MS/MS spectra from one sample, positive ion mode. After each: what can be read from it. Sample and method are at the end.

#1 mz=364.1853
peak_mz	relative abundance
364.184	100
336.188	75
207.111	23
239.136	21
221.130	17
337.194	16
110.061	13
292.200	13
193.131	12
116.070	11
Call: Ion formula C18H26N3O5+; adduct and structure open. This scan alone may not settle the call. Confidence 0.90. It comes off at 3.4 min.
Assigned peaks: 364.184 = C18H26N3O5+ (precursor) | 336.188 = C17H26N3O4+ (CO lost) | 292.200 = C16H26N3O2+ (C2O3 lost) | 239.136 = C12H19N2O3+ | 207.111 = C11H15N2O2+ | 116.070 = C5H10NO2+ | 110.061 = C6H8NO+

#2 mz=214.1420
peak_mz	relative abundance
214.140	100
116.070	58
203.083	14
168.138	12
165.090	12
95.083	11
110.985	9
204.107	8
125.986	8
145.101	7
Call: Losses from the precursor: CH2O2 to 168.138. Formula candidates: C11H20NO3+ (41% of fragment height). The first would be C11H19NO3 as [M+H]+. If C11H20NO3+: main product ions: 168.138 C10H18NO+, 165.090 C10H13O2+, 116.070 C5H10NO2+. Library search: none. It comes off at 3.5 min.

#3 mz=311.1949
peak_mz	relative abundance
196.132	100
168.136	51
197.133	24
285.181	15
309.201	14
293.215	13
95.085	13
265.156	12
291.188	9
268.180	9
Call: Ion C16H27N2O4+, likely [M+H]+ of C16H26N2O4; structure open. This scan alone may not settle the call. Confidence 0.75. It comes off at 3.5 min.
Assigned peaks: 285.181 = C14H25N2O4+ (C2H2 lost) | 265.156 = C14H21N2O3+ (C2H6O lost) | 196.132 = C11H18NO2+ | 168.136 = C10H18NO+ | 95.085 = C7H11+

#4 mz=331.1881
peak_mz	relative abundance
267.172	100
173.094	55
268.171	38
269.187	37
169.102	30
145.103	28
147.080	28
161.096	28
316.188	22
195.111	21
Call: Ion formula C20H27O4+; adduct and structure open. It comes off at 3.2 min.

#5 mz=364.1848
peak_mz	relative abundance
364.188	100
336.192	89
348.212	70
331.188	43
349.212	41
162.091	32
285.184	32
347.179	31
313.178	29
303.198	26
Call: Ion formula C18H26N3O5+; adduct and structure open. This scan alone may not settle the call. It comes off at 3.5 min.

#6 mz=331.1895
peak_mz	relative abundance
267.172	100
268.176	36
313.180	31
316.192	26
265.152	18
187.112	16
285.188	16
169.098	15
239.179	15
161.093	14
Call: Ion C20H27O4+, likely [M+H]+ of C20H26O4; structure open. Confidence 0.79. It comes off at 3.2 min.
Assigned peaks: 313.180 = C20H25O3+ (H2O lost) | 267.172 = C19H23O+ (CH2O2 + H2O lost) | 239.179 = C18H23+ (C2H4O4 lost) | 187.112 = C13H15O+

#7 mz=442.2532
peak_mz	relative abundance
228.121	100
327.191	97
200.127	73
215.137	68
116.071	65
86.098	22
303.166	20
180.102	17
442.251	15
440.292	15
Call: [M+H]+ of C21H35N3O7; a weak lead is COC(=O)CCC(=O)NC(CC(C)C)C(=O)NC(C(=O)N1CCCC1C(=O)O)C(C)C or something close to it. Confidence 0.51. It comes off at 3.2 min.
Assigned peaks: 442.251 = C21H36N3O7+ (precursor) | 327.191 = C16H27N2O5+ | 228.121 = C11H18NO4+ | 215.137 = C10H19N2O3+ | 200.127 = C10H18NO3+ | 180.102 = C10H14NO2+ | 116.071 = C5H10NO2+ | 86.098 = C5H12N+
Candidates for C21H35N3O7 [M+H]+, with the chance of each: COC(=O)CCC(=O)NC(CC(C)C)C(=O)NC(C(=O)N1CCCC1C(=O)O)C(C)C (11%) | CC(C)CC(NC(=O)CCCC(=O)O)C(=O)NC(C(=O)N1CCCC1C(=O)O)C(C)C (in silico) (3%) | none of these (86%)

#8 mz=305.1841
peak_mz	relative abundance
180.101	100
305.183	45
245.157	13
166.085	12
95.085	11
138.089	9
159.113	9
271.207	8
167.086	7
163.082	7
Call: Best ion formula, uncertain: C17H25N2O3+. This scan alone may not settle the call. Confidence 0.73. It comes off at 3.3 min.
Assigned peaks: 305.183 = C17H25N2O3+ (precursor) | 180.101 = C10H14NO2+ | 167.086 = C13H11+ | 166.085 = C9H12NO2+ | 159.113 = C7H15N2O2+ | 95.085 = C7H11+

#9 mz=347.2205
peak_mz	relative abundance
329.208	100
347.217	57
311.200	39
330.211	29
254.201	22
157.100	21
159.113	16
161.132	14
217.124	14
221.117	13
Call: Losses from the precursor: H2O to 329.208, 2 H2O to 311.200. Formula: undetermined. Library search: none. It comes off at 3.4 min.

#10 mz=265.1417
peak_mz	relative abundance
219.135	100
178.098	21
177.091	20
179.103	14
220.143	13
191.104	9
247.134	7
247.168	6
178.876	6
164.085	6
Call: Ion formula C15H21O4+; adduct and structure open. This scan alone may not settle the call. It comes off at 3.2 min.

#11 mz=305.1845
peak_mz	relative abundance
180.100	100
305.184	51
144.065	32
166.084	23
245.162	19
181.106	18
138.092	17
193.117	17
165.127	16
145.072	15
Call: Ion formula C17H25N2O3+; adduct and structure open. This scan alone may not settle the call. Confidence 0.96. It comes off at 3.4 min.
Assigned peaks: 305.184 = C17H25N2O3+ (precursor) | 245.162 = C15H21N2O+ (C2H4O2 lost) | 180.100 = C10H14NO2+ | 165.127 = C11H17O+ | 144.065 = C6H10NO3+ | 138.092 = C8H12NO+

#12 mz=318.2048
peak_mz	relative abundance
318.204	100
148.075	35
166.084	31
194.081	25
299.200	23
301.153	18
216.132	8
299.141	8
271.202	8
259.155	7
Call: Best ion formula, uncertain: C19H28NO3+. It comes off at 3.5 min.

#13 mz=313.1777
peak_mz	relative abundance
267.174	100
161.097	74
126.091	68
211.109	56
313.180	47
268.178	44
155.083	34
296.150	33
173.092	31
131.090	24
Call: Best ion formula, uncertain: C20H25O3+. Much of the strong signal is not assigned to this ion. It comes off at 3.2 min.

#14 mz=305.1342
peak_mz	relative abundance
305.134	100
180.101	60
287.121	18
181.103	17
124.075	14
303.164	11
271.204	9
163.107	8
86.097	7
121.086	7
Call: Small ions: 86.097 C5H12N+. Formula candidates: C12H21N2O7+ (63% of fragment height). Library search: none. It comes off at 3.2 min.

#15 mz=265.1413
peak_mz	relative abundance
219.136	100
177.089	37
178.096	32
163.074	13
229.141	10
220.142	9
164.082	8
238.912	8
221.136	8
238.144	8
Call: Ion C15H21O4+, likely [M+H]+ of C15H20O4; structure open. Confidence 0.77. It comes off at 3.2 min.
Assigned peaks: 219.136 = C14H19O2+ (CH2O2 lost) | 177.089 = C11H13O2+ (C4H8O2 lost) | 163.074 = C10H11O2+

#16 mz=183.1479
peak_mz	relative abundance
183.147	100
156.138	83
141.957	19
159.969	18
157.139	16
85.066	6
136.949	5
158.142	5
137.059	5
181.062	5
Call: Ion C10H19N2O+, likely [M+H]+ of C10H18N2O; structure open. This scan alone may not settle the call. Confidence 0.91. It comes off at 3.4 min.
Assigned peaks: 183.147 = C10H19N2O+ (precursor) | 156.138 = C9H18NO+ (HCN lost)

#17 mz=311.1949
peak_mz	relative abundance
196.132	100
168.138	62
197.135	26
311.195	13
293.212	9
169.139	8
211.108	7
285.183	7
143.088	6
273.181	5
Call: Ion C16H27N2O4+, likely [M+H]+ of C16H26N2O4; structure open. This scan alone may not settle the call. Confidence 0.74. It comes off at 3.5 min.
Assigned peaks: 311.195 = C16H27N2O4+ (precursor) | 285.183 = C14H25N2O4+ (C2H2 lost) | 273.181 = C13H25N2O4+ (C3H2 lost) | 211.108 = C10H15N2O3+ | 196.132 = C11H18NO2+ | 168.138 = C10H18NO+

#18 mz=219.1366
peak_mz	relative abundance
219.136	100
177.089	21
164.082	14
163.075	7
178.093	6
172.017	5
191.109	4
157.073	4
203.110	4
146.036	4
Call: Best ion formula, uncertain: C14H19O2+. It comes off at 3.2 min.

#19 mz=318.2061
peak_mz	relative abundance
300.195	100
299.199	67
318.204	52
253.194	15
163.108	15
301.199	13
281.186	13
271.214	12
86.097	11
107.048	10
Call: Best ion formula, uncertain: C19H28NO3+. This scan alone may not settle the call. It comes off at 3.2 min.

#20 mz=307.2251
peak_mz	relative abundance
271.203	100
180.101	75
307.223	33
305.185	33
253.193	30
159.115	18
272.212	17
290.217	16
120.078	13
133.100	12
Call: Best ion formula, uncertain: C19H31O3+. Confidence 0.87. It comes off at 3.3 min.
Assigned peaks: 307.223 = C19H31O3+ (precursor) | 271.203 = C19H27O+ (2 H2O lost) | 253.193 = C19H25+ (3 H2O lost) | 159.115 = C12H15+ | 133.100 = C10H13+
Candidates for C19H30O3 [M+H]+, with the chance of each: CC12CC(O)C3C(CCC4CC(O)CCC43C)C1CCC2=O (33%) | CC12CC(O)C(O)CC1=CCC1C2CCC2(C)C(O)CCC12 (7%) | 3beta,7alpha-dihydroxy-5alpha-androstan-17-one, CC12CCC3C(C(O)CC4CC(O)CCC43C)C1CCC2=O (7%) | none of these (53%)

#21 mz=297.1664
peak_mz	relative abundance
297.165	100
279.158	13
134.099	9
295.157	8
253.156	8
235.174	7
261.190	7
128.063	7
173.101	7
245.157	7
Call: Best ion formula, uncertain: C14H26NaO5+. Another ion of the same compound would help confirm this. It comes off at 3.4 min.

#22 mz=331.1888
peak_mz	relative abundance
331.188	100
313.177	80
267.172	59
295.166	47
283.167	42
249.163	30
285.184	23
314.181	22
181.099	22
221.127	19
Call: Ion C20H27O4+, likely [M+H]+ of C20H26O4; structure open. Confidence 0.79. It comes off at 3.5 min.
Assigned peaks: 331.188 = C20H27O4+ (precursor) | 313.177 = C20H25O3+ (H2O lost) | 295.166 = C20H23O2+ (2 H2O lost) | 285.184 = C19H25O2+ (CH2O2 lost) | 283.167 = C19H23O2+ (CH4O2 lost) | 267.172 = C19H23O+ (CH2O2 + H2O lost) | 249.163 = C19H21+ (CH6O4 lost) | 181.099 = C14H13+

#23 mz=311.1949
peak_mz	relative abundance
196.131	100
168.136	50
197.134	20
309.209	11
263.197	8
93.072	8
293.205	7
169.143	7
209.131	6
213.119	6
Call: Ion C16H27N2O4+, likely [M+H]+ of C16H26N2O4; structure open. Confidence 0.75. It comes off at 3.5 min.
Assigned peaks: 196.131 = C11H18NO2+ | 168.136 = C10H18NO+
Candidates for C16H26N2O4 [M+H]+, with the chance of each: CC(C)(C)CC(=O)N1CCCC1C(=O)N1CCC(C(=O)O)C1 (13%) | CCCCCC(=O)N1CCCC1C(=O)N1CCCC1C(=O)O (in silico) (6%) | none of these (81%)

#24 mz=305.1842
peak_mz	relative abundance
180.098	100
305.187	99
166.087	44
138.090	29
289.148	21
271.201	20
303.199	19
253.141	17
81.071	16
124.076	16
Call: Best ion formula, uncertain: C17H25N2O3+. This scan alone may not settle the call. It comes off at 3.4 min.

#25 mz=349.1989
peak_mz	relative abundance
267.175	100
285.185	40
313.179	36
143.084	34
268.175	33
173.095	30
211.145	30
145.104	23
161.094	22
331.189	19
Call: Ion C20H29O5+, likely [M+H]+ of C20H28O5; structure open. It comes off at 3.2 min.

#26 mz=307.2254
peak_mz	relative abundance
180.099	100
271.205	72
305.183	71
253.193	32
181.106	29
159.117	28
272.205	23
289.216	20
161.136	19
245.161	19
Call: Best ion formula, uncertain: C19H31O3+. Much of the strong signal is not assigned to this ion. It comes off at 3.3 min.

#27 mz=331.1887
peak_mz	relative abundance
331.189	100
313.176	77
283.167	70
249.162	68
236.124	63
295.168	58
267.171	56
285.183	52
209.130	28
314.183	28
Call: Ion C20H27O4+, likely [M+H]+ of C20H26O4; structure open. Confidence 0.79. It comes off at 3.5 min.
Assigned peaks: 331.189 = C20H27O4+ (precursor) | 295.168 = C20H23O2+ (2 H2O lost) | 285.183 = C19H25O2+ (CH2O2 lost) | 283.167 = C19H23O2+ (CH4O2 lost) | 267.171 = C19H23O+ (CH2O2 + H2O lost) | 249.162 = C19H21+ (CH6O4 lost) | 209.130 = C16H17+

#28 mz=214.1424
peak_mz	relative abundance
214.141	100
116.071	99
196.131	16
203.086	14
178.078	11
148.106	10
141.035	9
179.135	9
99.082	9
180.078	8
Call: Ion C11H20NO3+, likely [M+H]+ of C11H19NO3; structure open. Confidence 0.82. It comes off at 3.5 min.
Assigned peaks: 214.141 = C11H20NO3+ (precursor) | 196.131 = C11H18NO2+ (H2O lost) | 116.071 = C5H10NO2+ (C6H10O lost) | 99.082 = C6H11O+

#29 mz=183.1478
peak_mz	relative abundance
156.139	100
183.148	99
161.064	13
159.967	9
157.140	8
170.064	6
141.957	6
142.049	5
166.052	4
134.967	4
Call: Ion C10H19N2O+, likely [M+H]+ of C10H18N2O; structure open. This scan alone may not settle the call. Confidence 0.92. It comes off at 3.3 min.
Assigned peaks: 183.148 = C10H19N2O+ (precursor) | 156.139 = C9H18NO+ (HCN lost)

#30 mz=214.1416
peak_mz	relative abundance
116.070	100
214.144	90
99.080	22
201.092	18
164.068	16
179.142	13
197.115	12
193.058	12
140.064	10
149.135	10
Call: Best ion formula, uncertain: C11H20NO3+. Confidence 0.67. It comes off at 3.5 min.
Assigned peaks: 214.144 = C11H20NO3+ (precursor) | 197.115 = C11H17O3+ (NH3 lost) | 116.070 = C5H10NO2+ (C6H10O lost) | 99.080 = C6H11O+

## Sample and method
Organism or sample type: Mus musculus
Instrument: maXis
Preparation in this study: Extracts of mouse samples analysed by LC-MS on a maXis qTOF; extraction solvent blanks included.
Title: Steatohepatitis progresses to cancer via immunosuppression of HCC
